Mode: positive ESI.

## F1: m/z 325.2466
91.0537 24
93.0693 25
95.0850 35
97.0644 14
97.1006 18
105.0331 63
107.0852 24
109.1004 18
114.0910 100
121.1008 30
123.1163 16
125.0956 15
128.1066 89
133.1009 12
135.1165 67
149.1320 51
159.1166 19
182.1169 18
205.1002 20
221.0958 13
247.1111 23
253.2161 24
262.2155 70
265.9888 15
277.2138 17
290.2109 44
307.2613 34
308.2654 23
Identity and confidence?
Tentative composition C18H33N2O3+. This scan alone may not settle the call. It comes off at 15.6 min.

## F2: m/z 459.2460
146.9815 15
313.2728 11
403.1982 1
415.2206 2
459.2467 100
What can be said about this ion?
Tentatively C=COP(=O)(O)OCC(O)COC(=O)CCCCCCCCCCCCCCC or a related isomer (C21H41O7P, [M+Na]+). Likely class: Glycerophospholipids. It comes off at 19.0 min.
Structure candidates for C21H41O7P [M+Na]+, most likely first: C=COP(=O)(O)OCC(O)COC(=O)CCCCCCCCCCCCCCC 25% | CCCCCCCCCCCCCCCC(=O)OCC(O)COP1(=O)OCCO1 (in silico) 10% | something else 65%

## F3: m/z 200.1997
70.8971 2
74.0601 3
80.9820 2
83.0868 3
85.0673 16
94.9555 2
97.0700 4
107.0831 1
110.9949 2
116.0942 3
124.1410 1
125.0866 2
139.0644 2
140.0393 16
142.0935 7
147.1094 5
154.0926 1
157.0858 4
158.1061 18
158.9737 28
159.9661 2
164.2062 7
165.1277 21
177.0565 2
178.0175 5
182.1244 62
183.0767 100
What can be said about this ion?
Tentative composition C12H26NO+. Some main peaks are unassigned, so the spectrum may be mixed. It comes off at 15.2 min.

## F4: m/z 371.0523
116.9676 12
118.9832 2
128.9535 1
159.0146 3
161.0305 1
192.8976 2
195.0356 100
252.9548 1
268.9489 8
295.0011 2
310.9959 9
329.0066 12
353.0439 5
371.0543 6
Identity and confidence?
Reads as metal adduct ion. It comes off at 18.0 min.

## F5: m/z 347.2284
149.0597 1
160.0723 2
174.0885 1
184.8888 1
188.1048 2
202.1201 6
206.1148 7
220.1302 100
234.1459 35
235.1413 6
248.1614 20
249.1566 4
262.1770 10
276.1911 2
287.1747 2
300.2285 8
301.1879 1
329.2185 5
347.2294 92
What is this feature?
Assigned ions: 262.1770 C14H25NNaO2+, 248.1614 C13H23NNaO2+, 235.1413 C11H20N2NaO2+, 234.1459 C12H21NNaO2+, 220.1302 C11H19NNaO2+, 206.1148 C10H17NNaO2+. Tentative composition C18H32N2NaO3+. It comes off at 14.7 min.

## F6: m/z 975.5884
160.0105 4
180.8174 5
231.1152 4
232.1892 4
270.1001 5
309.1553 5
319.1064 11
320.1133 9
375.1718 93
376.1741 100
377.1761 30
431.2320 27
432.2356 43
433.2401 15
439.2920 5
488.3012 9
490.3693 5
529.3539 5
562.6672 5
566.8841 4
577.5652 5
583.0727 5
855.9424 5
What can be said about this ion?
Tentative composition C58H87O8P2+. The selected precursor is its M+2 isotope peak. It comes off at 16.1 min.

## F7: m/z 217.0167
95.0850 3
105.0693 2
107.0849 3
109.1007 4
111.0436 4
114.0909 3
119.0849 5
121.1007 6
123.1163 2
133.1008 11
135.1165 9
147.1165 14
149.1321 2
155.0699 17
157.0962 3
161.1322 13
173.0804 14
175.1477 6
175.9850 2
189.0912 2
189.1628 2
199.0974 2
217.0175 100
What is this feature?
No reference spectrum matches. No formula scored well. Fragments with one fitting formula: 111.0436 C6H7O2+. It comes off at 17.5 min.

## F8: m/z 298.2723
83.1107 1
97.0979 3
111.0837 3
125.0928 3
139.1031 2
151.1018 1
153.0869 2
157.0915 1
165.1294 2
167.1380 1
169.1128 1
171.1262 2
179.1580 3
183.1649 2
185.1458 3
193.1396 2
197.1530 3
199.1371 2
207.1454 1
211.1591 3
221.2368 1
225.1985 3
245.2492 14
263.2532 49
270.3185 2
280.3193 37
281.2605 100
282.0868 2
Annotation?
Tentative composition C18H36NO2+. This scan alone may not settle the call. Some main peaks are unassigned, so the spectrum may be mixed. It comes off at 16.3 min.

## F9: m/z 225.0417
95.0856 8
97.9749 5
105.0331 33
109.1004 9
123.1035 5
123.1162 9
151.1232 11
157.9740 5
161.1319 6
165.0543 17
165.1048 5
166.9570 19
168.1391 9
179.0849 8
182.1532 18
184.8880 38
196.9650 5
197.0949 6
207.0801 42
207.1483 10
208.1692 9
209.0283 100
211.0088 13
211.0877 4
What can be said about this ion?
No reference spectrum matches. No formula scored well. It comes off at 16.8 min.

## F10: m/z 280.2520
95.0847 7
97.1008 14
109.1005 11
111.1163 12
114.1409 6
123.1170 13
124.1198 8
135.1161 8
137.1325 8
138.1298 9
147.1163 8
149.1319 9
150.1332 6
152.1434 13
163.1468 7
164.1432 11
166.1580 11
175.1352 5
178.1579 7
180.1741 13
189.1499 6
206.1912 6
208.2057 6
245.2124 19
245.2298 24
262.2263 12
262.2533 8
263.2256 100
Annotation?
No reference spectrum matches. No formula scored well. Losses from the precursor: NH3 to 263.2256. It comes off at 18.6 min.

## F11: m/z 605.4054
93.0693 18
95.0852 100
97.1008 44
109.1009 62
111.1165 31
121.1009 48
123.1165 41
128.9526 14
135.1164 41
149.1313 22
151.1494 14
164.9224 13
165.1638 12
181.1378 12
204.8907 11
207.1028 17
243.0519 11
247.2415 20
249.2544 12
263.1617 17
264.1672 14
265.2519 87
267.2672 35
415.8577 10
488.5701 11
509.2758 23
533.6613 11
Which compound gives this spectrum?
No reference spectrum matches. No formula scored well. Fragments with one fitting formula: 135.1164 C10H15+, 121.1009 C9H13+, 109.1009 C8H13+, 97.1008 C7H13+, 95.0852 C7H11+. It comes off at 15.8 min.

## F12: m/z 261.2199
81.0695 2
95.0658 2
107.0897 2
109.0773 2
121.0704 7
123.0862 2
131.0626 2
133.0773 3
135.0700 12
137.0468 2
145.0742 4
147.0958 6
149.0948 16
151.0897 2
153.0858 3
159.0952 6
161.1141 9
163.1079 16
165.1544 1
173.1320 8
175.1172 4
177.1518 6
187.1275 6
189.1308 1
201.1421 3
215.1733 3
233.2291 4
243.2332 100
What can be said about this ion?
Ion formula C18H29O+; adduct and structure open. This scan alone may not settle the call. Some main peaks are unassigned, so the spectrum may be mixed. It comes off at 18.3 min.

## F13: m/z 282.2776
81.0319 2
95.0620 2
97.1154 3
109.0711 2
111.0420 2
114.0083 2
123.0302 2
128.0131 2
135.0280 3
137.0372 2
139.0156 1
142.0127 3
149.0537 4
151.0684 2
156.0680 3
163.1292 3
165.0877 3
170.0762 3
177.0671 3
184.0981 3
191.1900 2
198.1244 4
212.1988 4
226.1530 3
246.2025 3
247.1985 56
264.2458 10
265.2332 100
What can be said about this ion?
Ion formula C18H36NO+; adduct and structure open. This scan alone may not settle the call. Some main peaks are unassigned, so the spectrum may be mixed. It comes off at 16.7 min.

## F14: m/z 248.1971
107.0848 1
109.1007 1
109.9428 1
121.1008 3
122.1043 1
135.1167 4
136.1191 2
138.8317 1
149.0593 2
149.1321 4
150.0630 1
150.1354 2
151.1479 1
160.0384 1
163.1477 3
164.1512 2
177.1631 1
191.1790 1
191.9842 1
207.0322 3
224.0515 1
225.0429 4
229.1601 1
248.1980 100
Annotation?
Tentative composition C14H27NNaO+. Another ion of the same compound would help confirm this. It comes off at 15.8 min.

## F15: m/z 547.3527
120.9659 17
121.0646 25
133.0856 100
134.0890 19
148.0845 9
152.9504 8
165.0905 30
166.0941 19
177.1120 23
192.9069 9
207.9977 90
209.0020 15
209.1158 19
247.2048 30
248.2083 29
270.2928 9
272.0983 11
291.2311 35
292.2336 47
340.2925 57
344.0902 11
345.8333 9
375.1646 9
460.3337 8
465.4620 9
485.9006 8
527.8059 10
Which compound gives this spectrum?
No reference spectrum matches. No formula scored well. Fragments with one fitting formula: 133.0856 C6H13O3+, 121.0646 C8H9O+. It comes off at 15.7 min.

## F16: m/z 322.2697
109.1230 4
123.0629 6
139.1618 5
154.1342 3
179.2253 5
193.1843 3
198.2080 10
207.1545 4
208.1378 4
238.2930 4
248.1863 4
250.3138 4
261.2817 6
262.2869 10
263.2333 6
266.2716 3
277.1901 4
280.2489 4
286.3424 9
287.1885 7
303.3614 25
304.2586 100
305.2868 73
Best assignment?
Ion formula C18H37NNaO2+; adduct and structure open. Another ion of the same compound would help confirm this. It comes off at 15.2 min.

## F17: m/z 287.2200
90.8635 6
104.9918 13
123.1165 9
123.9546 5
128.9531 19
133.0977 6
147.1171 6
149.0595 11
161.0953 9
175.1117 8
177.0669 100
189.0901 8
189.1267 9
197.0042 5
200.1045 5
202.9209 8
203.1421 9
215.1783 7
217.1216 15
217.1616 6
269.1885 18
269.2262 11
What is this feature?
Tentative composition C16H31O4+. This scan alone may not settle the call. It comes off at 17.7 min.

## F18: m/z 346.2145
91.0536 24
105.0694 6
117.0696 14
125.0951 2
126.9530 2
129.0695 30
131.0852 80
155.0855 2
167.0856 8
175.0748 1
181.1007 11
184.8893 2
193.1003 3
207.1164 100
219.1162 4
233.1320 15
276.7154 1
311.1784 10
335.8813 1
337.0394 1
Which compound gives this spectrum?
Tentative composition C24H28NO+. It comes off at 16.9 min.

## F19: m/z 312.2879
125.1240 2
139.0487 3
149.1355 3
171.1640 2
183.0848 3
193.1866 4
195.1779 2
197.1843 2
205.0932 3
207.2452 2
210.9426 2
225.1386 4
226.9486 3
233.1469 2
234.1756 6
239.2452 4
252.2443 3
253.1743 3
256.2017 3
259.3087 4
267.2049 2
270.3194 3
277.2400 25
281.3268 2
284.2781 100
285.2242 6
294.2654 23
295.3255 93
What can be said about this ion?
Tentative composition C19H38NO2+. Some main peaks are unassigned, so the spectrum may be mixed. It comes off at 17.7 min.

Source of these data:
Organism or sample type: Homo sapiens
MS platform: LTQ Orbitrap Velos
Preparation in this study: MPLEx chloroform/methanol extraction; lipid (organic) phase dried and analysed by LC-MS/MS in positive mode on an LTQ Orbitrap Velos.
Time: 3 hours
Material: Calu-3 2B4 cells
Treatment: MERS-CoV delta16 mutant infection
Method: lipidomics, positive mode
Data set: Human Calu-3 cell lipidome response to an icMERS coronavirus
Keywords: omics, lipidomics, MERS-CoV, CoronaMassKB
